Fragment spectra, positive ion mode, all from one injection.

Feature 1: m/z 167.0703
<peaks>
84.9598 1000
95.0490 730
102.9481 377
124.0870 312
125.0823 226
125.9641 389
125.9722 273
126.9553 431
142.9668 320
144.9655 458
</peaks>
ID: The ion is C9H11O3+. Much of the strong signal is not assigned to this ion. Retention 10.5 min.

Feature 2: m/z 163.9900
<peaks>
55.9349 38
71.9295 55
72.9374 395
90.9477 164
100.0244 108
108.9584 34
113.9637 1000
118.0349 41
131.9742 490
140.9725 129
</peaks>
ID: Reads as inorganic or metal-containing ion. Retention 14.1 min.

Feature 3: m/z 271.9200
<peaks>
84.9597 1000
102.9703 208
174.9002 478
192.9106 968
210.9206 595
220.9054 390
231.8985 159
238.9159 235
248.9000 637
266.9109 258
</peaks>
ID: Reads as inorganic or metal-containing ion. Retention 14.2 min.

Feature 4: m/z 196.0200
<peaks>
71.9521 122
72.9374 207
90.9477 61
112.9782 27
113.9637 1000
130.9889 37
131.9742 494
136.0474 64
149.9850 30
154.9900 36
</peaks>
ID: Reads as inorganic or metal-containing ion. Retention 15.2 min.

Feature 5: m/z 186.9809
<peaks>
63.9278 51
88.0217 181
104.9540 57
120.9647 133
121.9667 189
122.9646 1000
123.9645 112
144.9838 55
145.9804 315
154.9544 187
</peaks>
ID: Reads as inorganic or metal-containing ion. Retention 6.0 min.

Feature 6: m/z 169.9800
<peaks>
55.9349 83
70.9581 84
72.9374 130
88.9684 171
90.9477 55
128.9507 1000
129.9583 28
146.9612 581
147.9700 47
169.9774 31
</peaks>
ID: Reads as inorganic or metal-containing ion. Retention 14.1 min.

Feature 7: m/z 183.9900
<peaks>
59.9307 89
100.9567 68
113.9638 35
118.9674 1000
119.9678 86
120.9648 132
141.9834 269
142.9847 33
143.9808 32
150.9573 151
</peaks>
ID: Reads as inorganic or metal-containing ion. Retention 6.0 min.

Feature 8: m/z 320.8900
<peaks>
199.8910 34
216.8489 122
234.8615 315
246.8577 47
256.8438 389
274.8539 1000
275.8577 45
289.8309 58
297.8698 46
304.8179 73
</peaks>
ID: Reads as inorganic or metal-containing ion. Retention 14.1 min.

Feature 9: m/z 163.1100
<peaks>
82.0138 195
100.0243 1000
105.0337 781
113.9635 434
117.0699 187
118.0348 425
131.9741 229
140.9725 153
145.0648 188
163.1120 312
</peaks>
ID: No formula scored well. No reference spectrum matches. Retention 2.3 min.

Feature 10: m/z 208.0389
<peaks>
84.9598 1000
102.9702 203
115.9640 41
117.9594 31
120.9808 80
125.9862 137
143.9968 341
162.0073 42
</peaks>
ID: Probably not a sample metabolite as such: calcium adduct ion, CaC7H10N3O2+. Retention 14.2 min.

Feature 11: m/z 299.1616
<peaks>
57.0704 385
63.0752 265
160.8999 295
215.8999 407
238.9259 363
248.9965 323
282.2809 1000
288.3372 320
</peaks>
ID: The ion is C12H28O6P+. This scan alone may not settle the call. Retention 2.6 min.

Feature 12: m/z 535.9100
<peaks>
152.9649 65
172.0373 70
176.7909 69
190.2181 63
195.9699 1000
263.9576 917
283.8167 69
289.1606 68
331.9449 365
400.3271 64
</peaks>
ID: Reads as inorganic or metal-containing ion. Retention 5.8 min.

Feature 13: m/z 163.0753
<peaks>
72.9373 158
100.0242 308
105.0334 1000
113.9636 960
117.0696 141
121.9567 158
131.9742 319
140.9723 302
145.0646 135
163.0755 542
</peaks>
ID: Best ion formula, uncertain: C10H11O2+. Retention 10.3 min.

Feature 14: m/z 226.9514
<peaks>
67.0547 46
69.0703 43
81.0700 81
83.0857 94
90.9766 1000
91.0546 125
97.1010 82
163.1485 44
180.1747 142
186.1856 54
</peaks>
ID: No formula scored well. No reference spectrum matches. Retention 10.5 min.

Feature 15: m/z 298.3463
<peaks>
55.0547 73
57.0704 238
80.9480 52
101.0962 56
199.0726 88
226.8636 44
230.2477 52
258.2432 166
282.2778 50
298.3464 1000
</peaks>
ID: The ion is C20H44N+. Retention 10.6 min.

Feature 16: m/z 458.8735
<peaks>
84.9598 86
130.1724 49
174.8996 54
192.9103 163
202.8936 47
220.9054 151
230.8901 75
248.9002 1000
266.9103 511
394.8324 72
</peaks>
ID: Reads as inorganic or metal-containing ion. Retention 14.2 min.

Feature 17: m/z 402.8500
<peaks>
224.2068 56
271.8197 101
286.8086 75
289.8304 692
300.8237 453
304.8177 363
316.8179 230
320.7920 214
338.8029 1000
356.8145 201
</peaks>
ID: Reads as inorganic or metal-containing ion. Retention 14.1 min.

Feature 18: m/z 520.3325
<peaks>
87.0441 56 = C4H7O2+
89.0597 1000 = C4H9O2+ (piece *CCOCCO)
89.9394 50
91.1151 59
133.0860 739 = C6H13O3+ (piece *CCOCCOCCO)
177.1124 119 = C8H17O4+ (piece *CCOCCOCCOCCO)
189.0674 58
214.9740 57
253.1095 51
276.1740 55 = C20H22N+
</peaks>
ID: Likely undecaethylene glycol, OCCOCCOCCOCCOCCOCCOCCOCCOCCOCCOCCO (C22H46O12, [M+NH4]+). Retention 1.9 min.
Structure candidates for C22H46O12 [M+NH4]+, most likely first: undecaethylene glycol, OCCOCCOCCOCCOCCOCCOCCOCCOCCOCCOCCO 0.71 | none of these 0.29

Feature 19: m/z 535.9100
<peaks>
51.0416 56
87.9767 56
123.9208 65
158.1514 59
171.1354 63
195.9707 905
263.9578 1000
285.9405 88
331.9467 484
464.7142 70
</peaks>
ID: Reads as inorganic or metal-containing ion. Retention 13.8 min.

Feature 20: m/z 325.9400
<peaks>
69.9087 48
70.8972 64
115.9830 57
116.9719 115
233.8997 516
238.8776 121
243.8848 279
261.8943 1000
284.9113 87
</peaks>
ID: Reads as inorganic or metal-containing ion. Retention 3.2 min.

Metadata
Acquired on: Q Exactive
Run type: blank
Study: Fecal characterization test dataset
